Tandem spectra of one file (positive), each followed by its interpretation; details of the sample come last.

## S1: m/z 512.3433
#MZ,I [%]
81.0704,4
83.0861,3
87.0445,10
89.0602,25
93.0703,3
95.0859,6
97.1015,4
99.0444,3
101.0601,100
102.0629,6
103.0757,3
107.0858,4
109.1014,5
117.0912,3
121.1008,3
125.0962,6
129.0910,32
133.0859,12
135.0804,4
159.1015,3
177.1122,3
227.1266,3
Candidate ion formulas, none certain: C24H50NO10+ (score 0.54, explains 93%). The first would be C24H46O10 as [M+NH4]+. Under C24H50NO10+: main product ions: 135.0804 C9H11O+, 129.0910 C7H13O2+, 125.0962 C8H13O+, 109.1014 C8H13+, 107.0858 C8H11+, 101.0601 C5H9O2+, 95.0859 C7H11+, 89.0602 C4H9O2+, 87.0445 C4H7O2+, 81.0704 C6H9+. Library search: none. It comes off at 302 s.

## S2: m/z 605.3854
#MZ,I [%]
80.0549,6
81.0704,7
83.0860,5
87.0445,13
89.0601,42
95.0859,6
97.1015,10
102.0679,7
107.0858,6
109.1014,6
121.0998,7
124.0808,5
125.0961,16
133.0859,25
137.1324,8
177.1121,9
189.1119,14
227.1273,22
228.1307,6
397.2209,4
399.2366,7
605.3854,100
By mass alone: 137.1324 C10H17+, 109.1014 C8H13+, 107.0858 C8H11+, 97.1015 C7H13+, 95.0859 C7H11+, 89.0601 C4H9O2+, 87.0445 C4H7O2+, 83.0860 C6H11+, 81.0704 C6H9+. Often a marker: 89.0601 (polyethylene glycol unit); isomers are possible. No confident formula. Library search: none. It comes off at 303 s.

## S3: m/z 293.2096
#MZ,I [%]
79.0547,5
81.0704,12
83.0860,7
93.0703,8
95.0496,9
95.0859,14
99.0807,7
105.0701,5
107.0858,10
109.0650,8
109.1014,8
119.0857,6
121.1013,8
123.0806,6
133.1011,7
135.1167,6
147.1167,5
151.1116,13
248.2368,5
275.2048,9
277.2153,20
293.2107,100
The ion is C18H29O3+. Estimated probability 1.00. It comes off at 304 s.
Peak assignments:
293.2107 = C18H29O3+ precursor
151.1116 = C10H15O+ (C8H14O2 lost)
147.1167 = C11H15+ (C7H14O3 lost)
135.1167 = C10H15+ (C8H14O3 lost)
123.0806 = C8H11O+ (C10H18O2 lost)
121.1013 = C9H13+ (C9H16O3 lost)
119.0857 = C9H11+ (C9H18O3 lost)
109.1014 = C8H13+ (C10H16O3 lost)
109.0650 = C7H9O+ (C11H20O2 lost)
107.0858 = C8H11+ (C10H18O3 lost)
105.0701 = C8H9+ (C10H20O3 lost)
99.0807 = C6H11O+ (C12H18O2 lost)
95.0859 = C7H11+ (C11H18O3 lost)
95.0496 = C6H7O+ (C12H22O2 lost)
93.0703 = C7H9+
83.0860 = C6H11+
81.0704 = C6H9+
79.0547 = C6H7+

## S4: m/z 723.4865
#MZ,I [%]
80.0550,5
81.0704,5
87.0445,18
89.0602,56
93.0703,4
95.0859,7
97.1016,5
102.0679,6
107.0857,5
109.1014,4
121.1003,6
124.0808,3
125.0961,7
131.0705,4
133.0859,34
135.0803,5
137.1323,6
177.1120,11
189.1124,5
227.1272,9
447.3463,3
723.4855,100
By mass alone: 137.1323 C10H17+, 131.0705 C6H11O3+, 109.1014 C8H13+, 107.0857 C8H11+, 97.1016 C7H13+, 95.0859 C7H11+, 93.0703 C7H9+, 89.0602 C4H9O2+, 87.0445 C4H7O2+, 81.0704 C6H9+. Often a marker: 89.0602 (polyethylene glycol unit); isomers are possible. Candidate ion formulas, none certain: C37H71O13+ (score 0.16, explains 89%). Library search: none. It comes off at 304 s.

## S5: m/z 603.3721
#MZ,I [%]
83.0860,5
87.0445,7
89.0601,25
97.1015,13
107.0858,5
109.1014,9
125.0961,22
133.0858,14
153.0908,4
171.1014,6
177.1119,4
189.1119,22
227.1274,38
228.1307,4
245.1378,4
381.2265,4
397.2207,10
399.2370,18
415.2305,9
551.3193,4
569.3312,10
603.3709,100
By mass alone: 109.1014 C8H13+, 107.0858 C8H11+, 97.1015 C7H13+, 89.0601 C4H9O2+, 87.0445 C4H7O2+, 83.0860 C6H11+. Often a marker: 89.0601 (polyethylene glycol unit); isomers are possible. No confident formula. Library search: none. It comes off at 304 s.

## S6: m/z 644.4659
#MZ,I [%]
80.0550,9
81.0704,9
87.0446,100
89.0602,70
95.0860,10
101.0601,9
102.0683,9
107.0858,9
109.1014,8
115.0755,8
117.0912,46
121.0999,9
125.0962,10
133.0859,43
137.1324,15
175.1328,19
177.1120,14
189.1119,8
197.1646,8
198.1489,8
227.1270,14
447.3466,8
Ion formula probably C32H67O12+. The selected precursor is its M+1 isotope peak. Estimated probability 0.70. It comes off at 304 s.

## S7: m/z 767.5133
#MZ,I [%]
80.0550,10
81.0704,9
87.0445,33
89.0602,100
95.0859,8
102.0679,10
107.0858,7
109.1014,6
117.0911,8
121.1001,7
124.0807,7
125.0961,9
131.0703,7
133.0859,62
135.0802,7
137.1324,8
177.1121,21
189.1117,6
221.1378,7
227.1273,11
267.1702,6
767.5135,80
By mass alone: 137.1324 C10H17+, 117.0911 C6H13O2+, 109.1014 C8H13+, 107.0858 C8H11+, 95.0859 C7H11+, 89.0602 C4H9O2+, 87.0445 C4H7O2+, 81.0704 C6H9+. Often a marker: 89.0602 (polyethylene glycol unit); isomers are possible. No confident formula. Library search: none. It comes off at 304 s.

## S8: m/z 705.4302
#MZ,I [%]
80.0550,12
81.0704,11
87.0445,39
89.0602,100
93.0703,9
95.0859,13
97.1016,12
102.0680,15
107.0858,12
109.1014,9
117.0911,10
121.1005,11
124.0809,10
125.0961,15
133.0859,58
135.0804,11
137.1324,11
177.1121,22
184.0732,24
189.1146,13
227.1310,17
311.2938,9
By mass alone: 137.1324 C10H17+, 117.0911 C6H13O2+, 109.1014 C8H13+, 107.0858 C8H11+, 97.1016 C7H13+, 95.0859 C7H11+, 93.0703 C7H9+, 89.0602 C4H9O2+, 87.0445 C4H7O2+, 81.0704 C6H9+. Often a marker: 89.0602 (polyethylene glycol unit); isomers are possible. No confident formula. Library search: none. It comes off at 305 s.

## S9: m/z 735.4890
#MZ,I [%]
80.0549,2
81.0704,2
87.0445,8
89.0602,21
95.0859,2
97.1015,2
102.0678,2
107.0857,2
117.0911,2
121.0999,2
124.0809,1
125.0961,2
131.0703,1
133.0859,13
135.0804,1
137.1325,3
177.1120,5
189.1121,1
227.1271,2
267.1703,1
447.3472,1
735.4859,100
Candidate ion formulas, none certain: C38H71O13+ (score 0.56, explains 85%). The first would be C38H70O13 as [M+H]+. Under C38H71O13+: fragments: 227.1271 C12H19O4+, 189.1121 C9H17O4+, 177.1120 C8H17O4+, 137.1325 C10H17+, 135.0804 C9H11O+, 131.0703 C6H11O3+, 125.0961 C8H13O+, 117.0911 C6H13O2+, 107.0857 C8H11+, 97.1015 C7H13+, 95.0859 C7H11+, 89.0602 C4H9O2+, 87.0445 C4H7O2+, 81.0704 C6H9+. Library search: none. It comes off at 305 s.

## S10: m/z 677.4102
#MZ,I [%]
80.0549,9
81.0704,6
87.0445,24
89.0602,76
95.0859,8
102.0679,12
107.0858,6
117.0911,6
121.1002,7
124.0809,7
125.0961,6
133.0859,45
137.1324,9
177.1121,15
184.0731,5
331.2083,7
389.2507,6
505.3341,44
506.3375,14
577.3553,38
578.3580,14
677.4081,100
By mass alone: 137.1324 C10H17+, 117.0911 C6H13O2+, 107.0858 C8H11+, 95.0859 C7H11+, 89.0602 C4H9O2+, 87.0445 C4H7O2+, 81.0704 C6H9+. Often a marker: 89.0602 (polyethylene glycol unit); isomers are possible. No confident formula. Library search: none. It comes off at 305 s.

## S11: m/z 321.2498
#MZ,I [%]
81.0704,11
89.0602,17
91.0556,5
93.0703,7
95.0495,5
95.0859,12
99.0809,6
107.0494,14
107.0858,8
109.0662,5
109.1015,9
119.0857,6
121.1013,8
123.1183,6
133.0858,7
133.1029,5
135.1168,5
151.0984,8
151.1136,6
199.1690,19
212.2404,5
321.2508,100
Likely formula C17H34N2O2 ([M+Na]+, ion C17H34N2NaO2+). This ion alone may not settle the call. Estimated probability 0.75. It comes off at 306 s.
Peak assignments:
321.2508 = C17H34N2NaO2+ precursor
199.1690 = C12H23O2+ (C5H11N2Na lost)
151.0984 = C9H13NO+•
135.1168 = C10H15+ (C7H19N2NaO2 lost)
121.1013 = C9H13+
119.0857 = C9H11+
109.1015 = C8H13+
107.0858 = C8H11+
107.0494 = C7H7O+
99.0809 = C6H11O+
95.0859 = C7H11+
95.0495 = C6H7O+
93.0703 = C7H9+
81.0704 = C6H9+

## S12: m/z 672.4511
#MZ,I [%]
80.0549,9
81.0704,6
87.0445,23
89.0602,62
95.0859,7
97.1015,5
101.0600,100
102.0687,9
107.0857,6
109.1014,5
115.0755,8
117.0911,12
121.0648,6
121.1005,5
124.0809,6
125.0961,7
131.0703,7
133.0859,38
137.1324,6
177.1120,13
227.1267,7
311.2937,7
Candidate ion formulas, none certain: C32H66NO13+ (score 0.63, explains 85%). The first would be C32H62O13 as [M+NH4]+. Under C32H66NO13+: fragment formulas: 311.2937 C20H39O2+, 177.1120 C8H17O4+, 137.1324 C10H17+, 131.0703 C6H11O3+, 125.0961 C8H13O+, 121.1005 C9H13+, 121.0648 C8H9O+, 117.0911 C6H13O2+, 115.0755 C6H11O2+, 109.1014 C8H13+, 107.0857 C8H11+, 101.0600 C5H9O2+, 97.1015 C7H13+, 95.0859 C7H11+, 89.0602 C4H9O2+, 87.0445 C4H7O2+, 81.0704 C6H9+. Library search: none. It comes off at 307 s.

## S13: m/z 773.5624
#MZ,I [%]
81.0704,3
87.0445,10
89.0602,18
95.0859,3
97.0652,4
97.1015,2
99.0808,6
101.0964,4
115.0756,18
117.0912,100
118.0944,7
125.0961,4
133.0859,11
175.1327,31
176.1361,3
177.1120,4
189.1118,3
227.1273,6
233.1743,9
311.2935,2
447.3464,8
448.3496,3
Ion formula probably C39H81O14+. This ion alone may not settle the call. Estimated probability 0.88. It comes off at 308 s.
Peak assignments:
233.1743 = C12H25O4+
227.1273 = C12H19O4+
175.1327 = C9H19O3+
117.0912 = C6H13O2+
115.0756 = C6H11O2+
101.0964 = C6H13O+
99.0808 = C6H11O+
97.0652 = C6H9O+
89.0602 = C4H9O2+
87.0445 = C4H7O2+

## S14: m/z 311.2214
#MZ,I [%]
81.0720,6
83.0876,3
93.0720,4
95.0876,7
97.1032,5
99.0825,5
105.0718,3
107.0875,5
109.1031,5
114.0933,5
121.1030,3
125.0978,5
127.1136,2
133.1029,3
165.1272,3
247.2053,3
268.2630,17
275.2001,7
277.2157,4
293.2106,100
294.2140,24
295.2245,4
Likely formula C18H30O4 ([M+H]+, ion C18H31O4+). This scan alone may not settle the call. Estimated probability 0.77. It comes off at 308 s.
Peak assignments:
293.2106 = C18H29O3+ (H2O lost)
275.2001 = C18H27O2+ (2 H2O lost)

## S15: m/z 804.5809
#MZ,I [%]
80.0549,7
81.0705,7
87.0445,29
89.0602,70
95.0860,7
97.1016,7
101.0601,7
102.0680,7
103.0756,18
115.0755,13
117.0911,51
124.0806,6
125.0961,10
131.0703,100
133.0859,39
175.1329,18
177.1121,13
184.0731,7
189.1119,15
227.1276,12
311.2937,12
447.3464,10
By mass alone: 117.0911 C6H13O2+, 115.0755 C6H11O2+, 103.0756 C5H11O2+, 101.0601 C5H9O2+, 97.1016 C7H13+, 95.0860 C7H11+, 89.0602 C4H9O2+, 87.0445 C4H7O2+, 81.0705 C6H9+. Often a marker: 89.0602 (polyethylene glycol unit); isomers are possible. No confident formula. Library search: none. It comes off at 308 s.

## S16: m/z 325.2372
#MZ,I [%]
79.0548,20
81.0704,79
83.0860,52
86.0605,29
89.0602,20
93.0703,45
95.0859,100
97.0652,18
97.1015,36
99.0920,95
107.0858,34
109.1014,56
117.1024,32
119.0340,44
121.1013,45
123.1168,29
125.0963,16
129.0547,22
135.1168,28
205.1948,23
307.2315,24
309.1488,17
Ion formula probably C19H33O4+. Estimated probability 0.89. It comes off at 309 s.
Peak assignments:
205.1948 = C15H25+ (C4H8O4 lost)
135.1168 = C10H15+ (C9H18O4 lost)
129.0547 = C6H9O3+ (C13H24O lost)
125.0963 = C8H13O+
123.1168 = C9H15+
121.1013 = C9H13+
119.0340 = C4H7O4+
109.1014 = C8H13+
107.0858 = C8H11+
97.1015 = C7H13+
97.0652 = C6H9O+
95.0859 = C7H11+
93.0703 = C7H9+
83.0860 = C6H11+
81.0704 = C6H9+
79.0548 = C6H7+

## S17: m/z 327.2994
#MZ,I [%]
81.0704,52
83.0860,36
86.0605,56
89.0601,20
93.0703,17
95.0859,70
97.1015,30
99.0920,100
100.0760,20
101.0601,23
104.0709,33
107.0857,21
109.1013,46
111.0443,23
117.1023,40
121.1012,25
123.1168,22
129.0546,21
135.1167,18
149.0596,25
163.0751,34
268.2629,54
By mass alone: 123.1168 C9H15+, 121.1012 C9H13+, 117.1023 C5H13N2O+, 111.0443 C6H7O2+, 109.1013 C8H13+, 107.0857 C8H11+, 104.0709 C4H10NO2+, 101.0601 C5H9O2+, 100.0760 C5H10NO+, 99.0920 C5H11N2+, 97.1015 C7H13+, 95.0859 C7H11+, 93.0703 C7H9+, 89.0601 C4H9O2+, 86.0605 C4H8NO+, 83.0860 C6H11+, 81.0704 C6H9+. Often a marker: 89.0601 (polyethylene glycol unit); isomers are possible. Candidate ion formulas, none certain: C19H39N2O2+ (score 0.47, explains 96%). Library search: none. It comes off at 310 s.

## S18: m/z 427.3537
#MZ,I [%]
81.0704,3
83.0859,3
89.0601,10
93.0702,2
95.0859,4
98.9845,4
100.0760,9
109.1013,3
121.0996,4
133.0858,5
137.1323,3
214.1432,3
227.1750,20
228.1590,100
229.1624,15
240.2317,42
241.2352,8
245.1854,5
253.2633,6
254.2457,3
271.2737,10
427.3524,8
By mass alone: 100.0760 C5H10NO+, 89.0601 C4H9O2+. Candidate ion formulas, none certain: C24H47N2O4+ (score 0.32, explains 79%). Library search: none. It comes off at 310 s.

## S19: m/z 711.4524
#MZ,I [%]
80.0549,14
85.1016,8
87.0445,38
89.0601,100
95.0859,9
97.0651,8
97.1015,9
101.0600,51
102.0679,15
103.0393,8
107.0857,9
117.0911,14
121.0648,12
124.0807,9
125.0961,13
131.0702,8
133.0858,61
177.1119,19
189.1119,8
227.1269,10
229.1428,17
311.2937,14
Candidate ion formulas, none certain: C35H67O14+ (score 0.54, explains 89%). The first would be C35H66O14 as [M+H]+. Under C35H67O14+: fragment formulas: 311.2937 C20H39O2+, 229.1428 C12H21O4+, 189.1119 C9H17O4+, 177.1119 C8H17O4+, 131.0702 C6H11O3+, 125.0961 C8H13O+, 121.0648 C8H9O+, 117.0911 C6H13O2+, 107.0857 C8H11+, 103.0393 C4H7O3+, 101.0600 C5H9O2+, 97.1015 C7H13+, 97.0651 C6H9O+, 95.0859 C7H11+, 89.0601 C4H9O2+, 87.0445 C4H7O2+, 85.1016 C6H13+. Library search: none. It comes off at 311 s.

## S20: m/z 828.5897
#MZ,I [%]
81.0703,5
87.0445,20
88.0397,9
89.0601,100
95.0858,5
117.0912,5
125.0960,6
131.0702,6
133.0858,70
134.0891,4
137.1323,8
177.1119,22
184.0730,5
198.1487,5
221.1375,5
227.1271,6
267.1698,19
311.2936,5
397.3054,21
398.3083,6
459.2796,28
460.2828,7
By mass alone: 137.1323 C10H17+, 117.0912 C6H13O2+, 95.0858 C7H11+, 89.0601 C4H9O2+, 88.0397 C3H6NO2+, 87.0445 C4H7O2+, 81.0703 C6H9+. Often a marker: 89.0601 (polyethylene glycol unit); isomers are possible. No confident formula. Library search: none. It comes off at 311 s.

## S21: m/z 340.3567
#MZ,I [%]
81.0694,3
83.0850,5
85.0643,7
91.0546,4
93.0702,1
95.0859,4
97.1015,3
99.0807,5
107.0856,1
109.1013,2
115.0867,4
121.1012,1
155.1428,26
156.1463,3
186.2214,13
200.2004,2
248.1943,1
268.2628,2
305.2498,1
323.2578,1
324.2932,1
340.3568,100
Likely formula C22H46NO ([M]+, ion C22H46NO+). Estimated probability 0.81. It comes off at 312 s.
Peak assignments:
340.3568 = C22H46NO+ precursor
268.2628 = C17H34NO+ (C5H12 lost)
200.2004 = C12H26NO+ (C10H20 lost)
186.2214 = C12H28N+ (C10H18O lost)
155.1428 = C10H19O+ (C12H27N lost)
121.1012 = C9H13+
109.1013 = C8H13+
99.0807 = C6H11O+
97.1015 = C7H13+
95.0859 = C7H11+
85.0643 = C5H9O+
83.0850 = C6H11+
81.0694 = C6H9+
Chance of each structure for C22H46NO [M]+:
CCCCCCCCCC[N+](C)(C)CCCCCCCCC(C)=O (in silico) 0.21
not listed 0.79

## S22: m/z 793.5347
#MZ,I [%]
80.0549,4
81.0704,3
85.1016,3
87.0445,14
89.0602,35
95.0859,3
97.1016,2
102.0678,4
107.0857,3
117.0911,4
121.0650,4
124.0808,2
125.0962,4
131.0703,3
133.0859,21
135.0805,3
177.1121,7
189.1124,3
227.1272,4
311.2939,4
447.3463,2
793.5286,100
By mass alone: 125.0962 C8H13O+, 121.0650 C8H9O+, 117.0911 C6H13O2+, 107.0857 C8H11+, 97.1016 C7H13+, 95.0859 C7H11+, 89.0602 C4H9O2+, 87.0445 C4H7O2+, 85.1016 C6H13+, 81.0704 C6H9+. Often a marker: 89.0602 (polyethylene glycol unit); isomers are possible. No confident formula. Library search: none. It comes off at 313 s.

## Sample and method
Source given for the study: environmental samples
Mass spectrometer: Q Exactive
This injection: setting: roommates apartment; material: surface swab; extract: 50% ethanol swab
Dataset: MS Human Habitat Group 4
